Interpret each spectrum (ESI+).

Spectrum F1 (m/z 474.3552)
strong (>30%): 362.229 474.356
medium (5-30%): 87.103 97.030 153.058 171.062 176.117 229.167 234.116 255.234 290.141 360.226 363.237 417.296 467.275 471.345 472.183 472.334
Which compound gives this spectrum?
Ion formula probably C29H48NO4+. A better scan would help confirm this. Retention time: 9.8 min.

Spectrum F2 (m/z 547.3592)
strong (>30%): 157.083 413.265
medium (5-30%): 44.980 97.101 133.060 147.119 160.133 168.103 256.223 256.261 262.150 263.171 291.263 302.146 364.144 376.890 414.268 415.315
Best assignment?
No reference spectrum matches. No confident formula. Precursor loses C5H8O4 to 415.315. Fragments with one fitting formula: 97.101 C7H13+. Retention time: 9.8 min.

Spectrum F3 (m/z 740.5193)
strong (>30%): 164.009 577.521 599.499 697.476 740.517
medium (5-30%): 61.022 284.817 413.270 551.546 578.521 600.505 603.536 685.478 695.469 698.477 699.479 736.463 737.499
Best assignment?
Ion formula probably C39H76NNaO8P+. Confidence 0.57. Retention time: 9.9 min.
Peaks: 577.521 = C37H69O4+; 599.499 = C37H68NaO4+; 697.476 = C37H71NaO8P+; 740.517 = C39H76NNaO8P+ (precursor)

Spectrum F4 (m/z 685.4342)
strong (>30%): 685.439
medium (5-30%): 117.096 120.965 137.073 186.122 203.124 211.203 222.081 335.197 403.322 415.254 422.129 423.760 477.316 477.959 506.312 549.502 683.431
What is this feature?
Ion formula probably C42H63NaO4P+. This ion alone may not settle the call. Retention time: 10.0 min.

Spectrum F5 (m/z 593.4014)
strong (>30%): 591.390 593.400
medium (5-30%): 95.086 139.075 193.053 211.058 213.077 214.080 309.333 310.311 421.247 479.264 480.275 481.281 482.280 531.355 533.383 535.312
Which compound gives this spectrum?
Ion formula probably C32H58NaO8+. A better scan would help confirm this. Retention time: 10.1 min.

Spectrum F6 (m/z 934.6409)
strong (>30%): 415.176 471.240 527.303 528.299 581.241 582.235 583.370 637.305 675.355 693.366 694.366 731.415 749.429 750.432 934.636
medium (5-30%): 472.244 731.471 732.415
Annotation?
Ion formula probably C56H88NO10+. This ion alone may not settle the call. Confidence 0.59. Retention time: 10.1 min.
Peaks: 581.241 = C32H37O10+; 582.235 = C31H36NO10+; 693.366 = C40H53O10+; 731.471 = C42H67O10+; 749.429 = C44H61O10+; 934.636 = C56H88NO10+ (precursor)

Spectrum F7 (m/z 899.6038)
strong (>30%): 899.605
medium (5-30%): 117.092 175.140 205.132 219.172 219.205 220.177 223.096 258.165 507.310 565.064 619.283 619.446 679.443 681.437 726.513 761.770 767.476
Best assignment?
Ion formula probably C56H83O9+. This ion alone may not settle the call. Retention time: 10.1 min.

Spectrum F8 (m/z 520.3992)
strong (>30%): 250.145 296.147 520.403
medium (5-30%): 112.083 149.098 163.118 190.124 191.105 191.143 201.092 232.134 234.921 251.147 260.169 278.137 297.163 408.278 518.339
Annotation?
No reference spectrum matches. No confident formula. Retention time: 10.2 min.

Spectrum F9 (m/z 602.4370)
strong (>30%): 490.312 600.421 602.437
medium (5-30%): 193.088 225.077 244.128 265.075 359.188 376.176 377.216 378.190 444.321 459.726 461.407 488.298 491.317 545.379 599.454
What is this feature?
Ion formula probably C34H61NNaO6+. A better scan would help confirm this. Confidence 0.71. Retention time: 10.3 min.
Peaks: 225.077 = C11H13O5+; 244.128 = C13H19NNaO2+; 378.190 = C18H29NNaO6+; 488.298 = C26H43NNaO6+; 490.312 = C26H45NNaO6+; 545.379 = C31H54NaO6+; 602.437 = C34H61NNaO6+ (precursor)

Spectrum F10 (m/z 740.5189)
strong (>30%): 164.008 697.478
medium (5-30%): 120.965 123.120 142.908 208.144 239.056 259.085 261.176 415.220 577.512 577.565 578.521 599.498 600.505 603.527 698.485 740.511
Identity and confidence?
C39H76NNaO8P+; most likely C39H76NO8P as [M+Na]+. No structure assigned. Confidence 0.74. Retention time: 10.3 min.
Peaks: 164.008 = C2H8NNaO4P+; 599.498 = C37H68NaO4+; 697.478 = C37H71NaO8P+; 740.511 = C39H76NNaO8P+ (precursor)

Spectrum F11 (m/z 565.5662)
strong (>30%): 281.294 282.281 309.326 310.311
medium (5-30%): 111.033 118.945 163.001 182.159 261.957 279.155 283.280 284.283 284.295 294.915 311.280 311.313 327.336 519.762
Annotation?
[M+H]+ of C36H72N2O2; a weak lead is N-[2-(hexadecanoylamino)ethyl]octadecanamide, CCCCCCCCCCCCCCCCCC(=O)NCCNC(=O)CCCCCCCCCCCCCCC or something close to it. Confidence 0.68. Retention time: 10.5 min.
Peaks: 281.294 = C18H37N2+; 282.281 = C18H36NO+; 284.295 = C18H38NO+; 309.326 = C20H41N2+; 310.311 = C20H40NO+; 327.336 = C20H43N2O+
Ranked candidates for C36H72N2O2 [M+H]+: N-[2-(hexadecanoylamino)ethyl]octadecanamide, CCCCCCCCCCCCCCCCCC(=O)NCCNC(=O)CCCCCCCCCCCCCCC (68%); not listed (32%)

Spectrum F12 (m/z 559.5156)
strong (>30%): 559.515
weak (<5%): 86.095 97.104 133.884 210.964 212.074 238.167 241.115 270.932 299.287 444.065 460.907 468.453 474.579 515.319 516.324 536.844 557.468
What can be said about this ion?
Ion formula probably C34H68N2NaO2+. This ion alone may not settle the call. Retention time: 10.5 min.

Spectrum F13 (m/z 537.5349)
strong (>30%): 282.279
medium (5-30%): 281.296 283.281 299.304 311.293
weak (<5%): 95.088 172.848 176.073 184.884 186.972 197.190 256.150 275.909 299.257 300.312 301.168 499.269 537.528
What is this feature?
[M+H]+ of C34H68N2O2; a weak lead is N-[2-(hexadecanoylamino)ethyl]hexadecanamide, CCCCCCCCCCCCCCCC(=O)NCCNC(=O)CCCCCCCCCCCCCCC or something close to it. Class: Fatty Acyls. Confidence 0.63. Retention time: 10.6 min.
Peaks: 281.296 = C18H37N2+; 282.279 = C18H36NO+; 299.304 = C18H39N2O+; 311.293 = C20H39O2+; 537.528 = C34H69N2O2+ (precursor)
Ranked candidates for C34H68N2O2 [M+H]+: N-[2-(hexadecanoylamino)ethyl]hexadecanamide, CCCCCCCCCCCCCCCC(=O)NCCNC(=O)CCCCCCCCCCCCCCC (63%); not listed (37%)

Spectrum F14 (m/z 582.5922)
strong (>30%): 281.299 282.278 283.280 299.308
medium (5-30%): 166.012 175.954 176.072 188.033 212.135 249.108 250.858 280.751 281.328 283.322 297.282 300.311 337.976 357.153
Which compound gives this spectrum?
Ion formula C36H76N3O2+; adduct and structure open. This ion alone may not settle the call. Some main peaks are unassigned, so the spectrum may be mixed. Retention time: 10.6 min.

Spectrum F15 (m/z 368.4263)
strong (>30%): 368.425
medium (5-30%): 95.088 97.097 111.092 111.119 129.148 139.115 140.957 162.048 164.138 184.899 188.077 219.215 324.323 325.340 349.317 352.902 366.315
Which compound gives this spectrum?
Ion formula probably C25H54N+. A better scan would help confirm this. Retention time: 10.7 min.

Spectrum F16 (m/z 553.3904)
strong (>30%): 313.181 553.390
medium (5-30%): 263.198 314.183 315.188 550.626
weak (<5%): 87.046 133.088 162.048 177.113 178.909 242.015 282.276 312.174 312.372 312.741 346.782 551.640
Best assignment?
Ion formula probably C30H58NaO5S+. Confidence 0.67. Retention time: 10.9 min.
Ranked candidates for C30H58O5S [M+Na]+: Didodecyl 3,3'-sulphinylbispropionate, CCCCCCCCCCCCOC(=O)CC[S+]([O-])CCC(=O)OCCCCCCCCCCCC (35%); not listed (65%)

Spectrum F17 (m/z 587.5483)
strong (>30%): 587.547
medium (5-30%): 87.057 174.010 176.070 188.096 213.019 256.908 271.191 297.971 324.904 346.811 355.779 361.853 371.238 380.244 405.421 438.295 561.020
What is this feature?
Ion formula probably C36H72N2NaO2+. This ion alone may not settle the call. Retention time: 10.9 min.

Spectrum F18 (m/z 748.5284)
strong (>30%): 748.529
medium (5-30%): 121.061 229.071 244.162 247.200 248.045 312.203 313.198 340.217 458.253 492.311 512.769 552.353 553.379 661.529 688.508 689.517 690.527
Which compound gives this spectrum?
Ion formula probably C41H75NNaO9+. This ion alone may not settle the call. Confidence 0.63. Retention time: 11.0 min.
Peaks: 121.061 = C6H10NaO+; 229.071 = C10H13O6+; 247.200 = C15H28NaO+; 312.203 = C13H30NO7+; 688.508 = C39H71NNaO7+; 748.529 = C41H75NNaO9+ (precursor)

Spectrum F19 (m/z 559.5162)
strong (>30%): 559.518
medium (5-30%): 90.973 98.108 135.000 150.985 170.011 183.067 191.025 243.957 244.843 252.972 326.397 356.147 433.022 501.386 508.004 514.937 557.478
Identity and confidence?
Ion formula probably C34H68N2NaO2+. This ion alone may not settle the call. Retention time: 11.0 min.

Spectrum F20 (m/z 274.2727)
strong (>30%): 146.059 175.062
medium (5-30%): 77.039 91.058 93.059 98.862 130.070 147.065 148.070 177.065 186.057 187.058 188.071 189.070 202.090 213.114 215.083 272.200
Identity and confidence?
Ion formula probably C16H36NO2+. A better scan would help confirm this. Some main peaks are unassigned, so the spectrum may be mixed. Retention time: 11.1 min.

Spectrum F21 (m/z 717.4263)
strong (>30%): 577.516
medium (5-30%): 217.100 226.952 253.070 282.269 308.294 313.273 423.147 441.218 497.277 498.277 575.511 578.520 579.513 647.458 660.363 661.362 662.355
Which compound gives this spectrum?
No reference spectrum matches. No confident formula. Precursor loses C4H8 to 661.362. Retention time: 11.2 min.

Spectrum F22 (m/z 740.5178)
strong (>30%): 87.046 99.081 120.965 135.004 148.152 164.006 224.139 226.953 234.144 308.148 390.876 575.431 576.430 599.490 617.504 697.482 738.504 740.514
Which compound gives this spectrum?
Tentatively the lipid PE 34:1 (C39H76NO8P, [M+Na]+). A better scan would help confirm this. Confidence 0.69. Retention time: 11.4 min.
Peaks: 99.081 = C6H11O+; 135.004 = C5H4NaO3+; 234.144 = C12H21NNaO2+; 740.514 = C39H76NNaO8P+ (precursor)

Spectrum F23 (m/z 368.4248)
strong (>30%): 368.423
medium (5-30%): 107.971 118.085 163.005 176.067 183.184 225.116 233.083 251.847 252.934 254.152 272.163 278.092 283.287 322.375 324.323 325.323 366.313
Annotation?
Ion formula probably C25H54N+. A better scan would help confirm this. Some main peaks are unassigned, so the spectrum may be mixed. Retention time: 11.5 min.

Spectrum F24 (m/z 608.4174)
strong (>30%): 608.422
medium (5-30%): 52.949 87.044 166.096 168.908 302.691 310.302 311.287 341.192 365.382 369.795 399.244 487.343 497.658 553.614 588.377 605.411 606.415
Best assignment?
Ion formula probably C38H55N3NaO2+. This ion alone may not settle the call. Retention time: 11.8 min.

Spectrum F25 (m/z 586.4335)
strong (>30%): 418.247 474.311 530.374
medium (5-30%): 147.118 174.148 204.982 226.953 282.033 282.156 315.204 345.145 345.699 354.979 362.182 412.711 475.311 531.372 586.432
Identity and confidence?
Ion formula probably C36H61NO3P+. A better scan would help confirm this. Retention time: 11.8 min.

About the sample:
Organism listed for the study: Homo sapiens
Acquired on: maXis
Study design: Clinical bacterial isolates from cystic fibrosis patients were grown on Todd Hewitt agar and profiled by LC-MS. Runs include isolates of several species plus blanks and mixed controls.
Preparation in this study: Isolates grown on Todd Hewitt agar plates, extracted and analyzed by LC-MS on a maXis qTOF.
Medium: Todd Hewitt agar
Material: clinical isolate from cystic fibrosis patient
Dataset: CF Strains Todd Hewitt Agar
Repository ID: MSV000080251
